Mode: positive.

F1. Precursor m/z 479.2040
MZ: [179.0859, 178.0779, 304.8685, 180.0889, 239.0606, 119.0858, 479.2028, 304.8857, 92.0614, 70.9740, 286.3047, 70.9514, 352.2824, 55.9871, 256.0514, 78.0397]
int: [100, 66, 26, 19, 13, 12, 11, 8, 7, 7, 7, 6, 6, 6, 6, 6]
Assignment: Fragments with one fitting formula: 119.0858 C9H11+. No formula scored well. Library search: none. It comes off at 616 s. Collision energy 55.

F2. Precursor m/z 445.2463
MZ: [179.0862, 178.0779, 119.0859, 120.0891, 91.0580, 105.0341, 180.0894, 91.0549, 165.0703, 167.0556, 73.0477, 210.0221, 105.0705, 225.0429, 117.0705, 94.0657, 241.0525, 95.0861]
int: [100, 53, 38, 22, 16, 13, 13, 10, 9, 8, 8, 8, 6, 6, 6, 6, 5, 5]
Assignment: Fragments with one fitting formula: 119.0859 C9H11+, 117.0705 C9H9+, 105.0705 C8H9+, 95.0861 C7H11+, 94.0657 C6H8N+, 91.0549 C7H7+. No formula scored well. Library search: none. It comes off at 616 s. Collision energy 55.

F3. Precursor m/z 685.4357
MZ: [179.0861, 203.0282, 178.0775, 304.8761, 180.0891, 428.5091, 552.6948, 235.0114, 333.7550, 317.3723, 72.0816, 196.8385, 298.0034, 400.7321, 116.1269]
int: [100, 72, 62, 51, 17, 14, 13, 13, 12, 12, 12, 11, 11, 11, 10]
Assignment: Composition C42H63NaO4P+; not identified further. Another ion of the same compound would help confirm this. Some main peaks are unassigned, so the spectrum may be mixed. It comes off at 616 s. Collision energy 55.

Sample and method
Species: Bacteroides thetaiotaomicron
Acquired on: Thermo Q-Exactive HF
Material: microbial cells
Method: Fmoc-derivatization-LC-HRMS
Time: 24 h
Treatment: 13C-labelled inulin tracer
Strain: ATCC 29148
Study: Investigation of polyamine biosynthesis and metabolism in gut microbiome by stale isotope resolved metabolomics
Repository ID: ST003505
